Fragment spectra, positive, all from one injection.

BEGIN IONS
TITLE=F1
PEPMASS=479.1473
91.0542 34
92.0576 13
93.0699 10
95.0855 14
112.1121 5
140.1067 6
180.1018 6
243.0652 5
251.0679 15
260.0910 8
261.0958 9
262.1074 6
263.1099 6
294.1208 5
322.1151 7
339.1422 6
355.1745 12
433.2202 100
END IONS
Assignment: Tentative composition C28H24NaO6+. Another ion of the same compound would help confirm this. Much of the strong signal is not assigned to this ion. It comes off at 542 s.

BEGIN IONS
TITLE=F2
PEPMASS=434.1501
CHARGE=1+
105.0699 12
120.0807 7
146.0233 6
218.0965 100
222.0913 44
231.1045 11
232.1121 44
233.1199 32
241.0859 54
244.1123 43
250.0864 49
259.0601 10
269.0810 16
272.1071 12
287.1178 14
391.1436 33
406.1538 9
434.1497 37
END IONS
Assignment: Tentative composition C27H20N3O3+. It comes off at 543 s.
Candidates for C27H21N3O4 [M+H-H2O]+, with the chance of each: 0.18 Cc1ccc(C2c3[nH]c4ccccc4c3CC3C(=O)N(c4ccccc4C(=O)O)C(=O)N32)cc1 | 0.06 Cc1cccc(C2c3[nH]c4ccccc4c3CC3C(=O)N(c4ccccc4C(=O)O)C(=O)N32)c1 | 0.05 Cc1ccccc1C1c2[nH]c3ccccc3c2CC2C(=O)N(c3ccccc3C(=O)O)C(=O)N21 | 0.71 something else

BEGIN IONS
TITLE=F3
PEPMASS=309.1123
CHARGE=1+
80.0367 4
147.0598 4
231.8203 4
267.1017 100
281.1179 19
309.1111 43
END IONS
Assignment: Likely formula C19H16O4 ([M+H]+, ion C19H17O4+). It comes off at 544 s.

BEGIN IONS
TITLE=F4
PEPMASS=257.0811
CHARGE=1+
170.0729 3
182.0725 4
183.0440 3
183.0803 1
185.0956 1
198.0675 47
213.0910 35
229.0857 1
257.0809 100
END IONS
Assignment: Likely 3,8-dimethoxybenzo[c]chromen-6-one, COc1ccc2c(c1)oc(=O)c1cc(OC)ccc12 or a close isomer (C15H12O4, [M+H]+). Class: Coumarins and derivatives. It comes off at 547 s.
Candidates for C15H12O4 [M+H]+, with the chance of each: 0.41 3,8-dimethoxybenzo[c]chromen-6-one, COc1ccc2c(c1)oc(=O)c1cc(OC)ccc12 | 0.11 3,9-dimethoxybenzo[c]chromen-6-one, COc1ccc2c(c1)oc(=O)c1ccc(OC)cc12 | 0.04 3,10-dimethoxybenzo[c]chromen-6-one, COc1ccc2c(c1)oc(=O)c1cccc(OC)c12 | 0.44 something else

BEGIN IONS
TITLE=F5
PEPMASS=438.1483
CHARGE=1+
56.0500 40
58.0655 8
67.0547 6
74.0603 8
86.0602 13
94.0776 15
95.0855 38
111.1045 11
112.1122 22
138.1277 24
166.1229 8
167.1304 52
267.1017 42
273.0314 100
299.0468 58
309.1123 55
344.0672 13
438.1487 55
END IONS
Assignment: By mass alone: 166.1229 C10H16NO+, 138.1277 C9H16N+, 112.1122 C7H14N+, 95.0855 C7H11+, 86.0602 C4H8NO+, 74.0603 C3H8NO+, 58.0655 C3H8N+. It comes off at 550 s.

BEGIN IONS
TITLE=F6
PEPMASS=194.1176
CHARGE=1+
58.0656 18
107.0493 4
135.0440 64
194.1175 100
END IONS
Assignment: Peaks explained: 135.0440 C8H7O2+, 107.0493 C7H7O+, 58.0656 C3H8N+. Tentatively (4-carboxyphenyl)methyl-trimethylazanium, C[N+](C)(C)Cc1ccc(C(=O)O)cc1 or a related isomer (C11H16NO2, [M]+). It comes off at 551 s.
Candidates for C11H16NO2 [M]+, with the chance of each: 0.39 (4-carboxyphenyl)methyl-trimethylazanium, C[N+](C)(C)Cc1ccc(C(=O)O)cc1 | 0.06 (3-carboxyphenyl)methyl-trimethylazanium, C[N+](C)(C)Cc1cccc(C(=O)O)c1 | 0.55 something else

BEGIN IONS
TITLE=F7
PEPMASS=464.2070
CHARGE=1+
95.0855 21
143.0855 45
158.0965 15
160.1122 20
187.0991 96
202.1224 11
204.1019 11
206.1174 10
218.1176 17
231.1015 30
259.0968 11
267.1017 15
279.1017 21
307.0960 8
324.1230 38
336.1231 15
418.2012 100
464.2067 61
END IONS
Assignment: Tentatively CCCc1cc(=O)oc2c(C)c(OCC(=O)N3CCC(C(=O)O)(c4ccccc4)CC3)ccc12 or a related isomer (C27H29NO6, [M+H]+). Class: Piperidines. It comes off at 552 s.

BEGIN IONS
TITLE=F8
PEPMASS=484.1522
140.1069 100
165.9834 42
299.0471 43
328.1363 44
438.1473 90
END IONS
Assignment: [M+H]+ of C26H26ClNO6; best candidate, uncertain: CC(Oc1ccc2cc(-c3ccc(Cl)cc3)c(=O)oc2c1)C(=O)NCC1CCC(C(=O)O)CC1. Class: Isoflavonoids. It comes off at 553 s.
Candidates for C26H26ClNO6 [M+H]+, with the chance of each: 0.52 CC(Oc1ccc2cc(-c3ccc(Cl)cc3)c(=O)oc2c1)C(=O)NCC1CCC(C(=O)O)CC1 | 0.10 CC(Oc1cc2oc(=O)cc(-c3ccccc3)c2cc1Cl)C(=O)NCC1CCC(C(=O)O)CC1 | 0.38 something else

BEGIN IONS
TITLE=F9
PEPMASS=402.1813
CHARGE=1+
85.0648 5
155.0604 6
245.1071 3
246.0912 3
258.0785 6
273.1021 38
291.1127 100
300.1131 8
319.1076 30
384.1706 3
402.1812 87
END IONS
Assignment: Likely formula C24H23N3O3 ([M+H]+, ion C24H24N3O3+). Class: Harmala alkaloids. It comes off at 555 s.
Candidates for C24H23N3O3 [M+H]+, with the chance of each: 0.17 COc1ccccc1-c1nc(C(=O)NCC2CCCO2)cc2c1[nH]c1ccccc12 | 0.09 COc1cccc(-c2nc(C(=O)NCC3CCCO3)cc3c2[nH]c2ccccc23)c1 | 0.74 something else

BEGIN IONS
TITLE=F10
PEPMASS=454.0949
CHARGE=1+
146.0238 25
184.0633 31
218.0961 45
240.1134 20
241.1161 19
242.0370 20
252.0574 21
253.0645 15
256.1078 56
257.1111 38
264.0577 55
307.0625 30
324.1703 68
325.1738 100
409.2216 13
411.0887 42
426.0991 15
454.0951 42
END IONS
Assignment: Neutral losses: CO to 426.0991, HNCO to 411.0887. It comes off at 557 s.

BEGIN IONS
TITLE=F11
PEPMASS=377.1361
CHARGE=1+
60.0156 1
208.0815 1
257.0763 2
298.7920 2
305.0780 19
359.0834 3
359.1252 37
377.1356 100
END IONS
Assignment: Tentatively Xanthoangelol D, C=C(C)C(O)Cc1c(OC)ccc(C(=O)C=Cc2ccc(O)cc2)c1O or a related isomer (C21H22O5, [M+Na]+). Another ion of the same compound would help confirm this. It comes off at 561 s.

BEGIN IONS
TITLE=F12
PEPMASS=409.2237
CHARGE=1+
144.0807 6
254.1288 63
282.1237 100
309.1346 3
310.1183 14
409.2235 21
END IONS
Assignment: Assigned ions: 310.1183 C17H16N3O3+, 282.1237 C16H16N3O2+, 254.1288 C15H16N3O+. Likely CC(C(=O)NC1CCCCC1)N1C(=O)N2CCc3c([nH]c4ccccc34)C2(C)C1=O or a close isomer (C23H28N4O3, [M+H]+). Class: Carboxylic acids and derivatives. It comes off at 569 s.
Candidates for C23H28N4O3 [M+H]+, with the chance of each: 0.78 CC(C(=O)NC1CCCCC1)N1C(=O)N2CCc3c([nH]c4ccccc34)C2(C)C1=O | 0.22 something else

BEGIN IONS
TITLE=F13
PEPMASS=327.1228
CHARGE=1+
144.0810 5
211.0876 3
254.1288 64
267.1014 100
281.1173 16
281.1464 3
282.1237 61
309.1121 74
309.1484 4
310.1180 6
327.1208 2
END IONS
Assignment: Likely Cc1c(CCC(=O)O)c(=O)oc2cc3oc4c(c3cc12)CCCC4 (C19H18O5, [M+H]+). Class: Coumarins and derivatives. It comes off at 572 s.
Candidates for C19H18O5 [M+H]+, with the chance of each: 0.79 Cc1c(CCC(=O)O)c(=O)oc2cc3oc4c(c3cc12)CCCC4 | 0.21 something else

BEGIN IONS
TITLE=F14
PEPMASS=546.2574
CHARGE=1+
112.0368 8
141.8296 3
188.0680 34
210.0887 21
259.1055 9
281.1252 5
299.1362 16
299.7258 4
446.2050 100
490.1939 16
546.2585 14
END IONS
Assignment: Likely CC(NC(=O)C1(c2ccccc2)CCN(C(=O)OC(C)(C)C)CC1)C(=O)NC(Cc1ccccc1)C(=O)O or a close isomer (C29H37N3O6, [M+Na]+). It comes off at 573 s.
Candidates for C29H37N3O6 [M+Na]+, with the chance of each: 0.75 CC(NC(=O)C1(c2ccccc2)CCN(C(=O)OC(C)(C)C)CC1)C(=O)NC(Cc1ccccc1)C(=O)O | 0.25 something else

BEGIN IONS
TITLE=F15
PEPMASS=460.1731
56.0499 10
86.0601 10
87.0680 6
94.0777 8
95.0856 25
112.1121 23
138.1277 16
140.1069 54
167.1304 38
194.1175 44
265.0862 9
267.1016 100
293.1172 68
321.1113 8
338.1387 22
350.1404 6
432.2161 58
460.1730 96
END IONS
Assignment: By mass alone: 140.1069 C8H14NO+, 138.1277 C9H16N+, 112.1121 C7H14N+, 95.0856 C7H11+, 86.0601 C4H8NO+. It comes off at 578 s.

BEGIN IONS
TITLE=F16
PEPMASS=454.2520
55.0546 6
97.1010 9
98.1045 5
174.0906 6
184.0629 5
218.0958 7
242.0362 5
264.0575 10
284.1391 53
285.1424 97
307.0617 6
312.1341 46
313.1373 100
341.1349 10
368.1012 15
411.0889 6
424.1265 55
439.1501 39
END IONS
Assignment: Tentative composition C25H33N4O4+. What was isolated is the M+1 isotope of that ion. It comes off at 579 s.

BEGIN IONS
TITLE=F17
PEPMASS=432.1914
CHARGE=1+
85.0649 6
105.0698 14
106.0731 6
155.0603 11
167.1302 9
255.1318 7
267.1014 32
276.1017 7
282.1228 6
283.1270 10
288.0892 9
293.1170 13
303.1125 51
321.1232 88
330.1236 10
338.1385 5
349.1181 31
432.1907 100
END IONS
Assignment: Assigned ions: 321.1232 C19H17N2O3+, 303.1125 C19H15N2O2+, 267.1014 C17H15O3+. Tentatively COc1ccc(-c2nc(C(=O)NCC3CCCO3)cc3c2[nH]c2ccccc23)c(OC)c1 or a related isomer (C25H25N3O4, [M+H]+). Class: Harmala alkaloids. It comes off at 579 s.
Candidates for C25H25N3O4 [M+H]+, with the chance of each: 0.22 COc1ccc(OC)c(-c2nc(C(=O)NCC3CCCO3)cc3c2[nH]c2ccccc23)c1 | 0.19 COc1ccc(-c2nc(C(=O)NCC3CCCO3)cc3c2[nH]c2ccccc23)c(OC)c1 | 0.59 something else

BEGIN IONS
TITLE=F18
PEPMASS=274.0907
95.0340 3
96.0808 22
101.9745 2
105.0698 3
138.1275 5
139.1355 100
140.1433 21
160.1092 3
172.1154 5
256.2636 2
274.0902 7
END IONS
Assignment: By mass alone: 96.0808 C6H10N+. It comes off at 581 s.

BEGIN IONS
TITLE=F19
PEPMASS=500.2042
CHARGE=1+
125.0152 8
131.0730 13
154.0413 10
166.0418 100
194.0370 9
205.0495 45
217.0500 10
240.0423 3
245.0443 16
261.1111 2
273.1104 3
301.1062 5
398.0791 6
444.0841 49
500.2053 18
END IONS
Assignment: Likely CCc1cc2c(-c3ccccc3)cc(=O)oc2cc1OC(C)C(=O)NCC1CCC(C(=O)O)CC1 (C28H31NO6, [M+Na]+). Class: Neoflavonoids. Another ion of the same compound would help confirm this. It comes off at 582 s.

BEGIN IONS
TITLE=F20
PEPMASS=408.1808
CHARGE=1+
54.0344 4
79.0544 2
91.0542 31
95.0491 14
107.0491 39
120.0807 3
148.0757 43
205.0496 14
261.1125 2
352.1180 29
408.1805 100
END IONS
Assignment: Likely Cc1cc(=O)oc2c3c(cc(OCC(=O)NCc4ccccc4)c12)OC(C)(C)CC3 (C24H25NO5, [M+H]+). Class: Coumarins and derivatives. It comes off at 583 s.
Candidates for C24H25NO5 [M+H]+, with the chance of each: 0.77 Cc1cc(=O)oc2c3c(cc(OCC(=O)NCc4ccccc4)c12)OC(C)(C)CC3 | 0.23 something else

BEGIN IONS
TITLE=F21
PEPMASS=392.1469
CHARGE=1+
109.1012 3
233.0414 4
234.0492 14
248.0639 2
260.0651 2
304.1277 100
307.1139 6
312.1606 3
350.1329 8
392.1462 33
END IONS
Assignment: Tentative composition C21H23NNaO5+. It comes off at 584 s.

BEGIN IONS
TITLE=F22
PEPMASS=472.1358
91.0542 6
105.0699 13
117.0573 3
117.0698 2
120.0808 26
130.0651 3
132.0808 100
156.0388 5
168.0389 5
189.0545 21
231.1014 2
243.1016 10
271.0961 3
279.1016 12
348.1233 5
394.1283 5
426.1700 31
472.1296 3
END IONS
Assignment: By mass alone: 132.0808 C9H10N+, 120.0808 C8H10N+, 105.0699 C8H9+, 91.0542 C7H7+. It comes off at 585 s.

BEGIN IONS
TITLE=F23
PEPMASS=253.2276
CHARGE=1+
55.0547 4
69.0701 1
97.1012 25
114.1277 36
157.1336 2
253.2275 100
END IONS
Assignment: [M+H]+ of C15H28N2O; best candidate, uncertain: 1,3-bis(cyclohexylmethyl)urea, O=C(NCC1CCCCC1)NCC1CCCCC1. Class: Organic carbonic acids and derivatives. It comes off at 588 s.
Candidates for C15H28N2O [M+H]+, with the chance of each: 0.51 1,3-bis(cyclohexylmethyl)urea, O=C(NCC1CCCCC1)NCC1CCCCC1 | 0.49 something else

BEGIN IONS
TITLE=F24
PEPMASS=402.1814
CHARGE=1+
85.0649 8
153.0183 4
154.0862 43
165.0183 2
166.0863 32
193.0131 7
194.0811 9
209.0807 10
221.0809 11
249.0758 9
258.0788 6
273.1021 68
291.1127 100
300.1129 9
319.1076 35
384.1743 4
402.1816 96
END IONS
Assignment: Peaks explained: 319.1076 C19H15N2O3+, 291.1127 C18H15N2O2+, 273.1021 C18H13N2O+, 194.0811 C10H12NO3+, 166.0863 C9H12NO2+, 154.0862 C8H12NO2+. Likely formula C24H23N3O3 ([M+H]+, ion C24H24N3O3+). Class: Harmala alkaloids. It comes off at 588 s.
Candidates for C24H23N3O3 [M+H]+, with the chance of each: 0.20 COc1cccc(-c2[nH]c(C(=O)NCC3CCCO3)cc3c4ccccc4nc2-3)c1 | 0.17 COc1ccccc1-c1[nH]c(C(=O)NCC2CCCO2)cc2c3ccccc3nc1-2 | 0.13 COc1ccc(-c2[nH]c(C(=O)NCC3CCCO3)cc3c4ccccc4nc2-3)cc1 | 0.50 something else

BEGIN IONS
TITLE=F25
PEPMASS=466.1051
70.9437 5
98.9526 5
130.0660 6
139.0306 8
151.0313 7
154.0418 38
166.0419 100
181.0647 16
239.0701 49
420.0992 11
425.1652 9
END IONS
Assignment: Likely Cc1c(OCC(=O)NC(Cc2ccc(Cl)cc2)C(=O)O)ccc2c1oc(=O)c1ccccc12 (C25H20ClNO6, [M+H]+). Class: Carboxylic acids and derivatives. It comes off at 589 s.
Candidates for C25H20ClNO6 [M+H]+, with the chance of each: 0.78 Cc1c(OCC(=O)NC(Cc2ccc(Cl)cc2)C(=O)O)ccc2c1oc(=O)c1ccccc12 | 0.22 something else

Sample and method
Mass spectrometer: Q Exactive
Preparation in this study: Natural product library mixture, with and without UV exposure, analysed by LC-MS on a Q Exactive.
Treatment: no UV (control)
Material: natural products mixture
Dataset: NIH Natural products mixture exposed to UV light
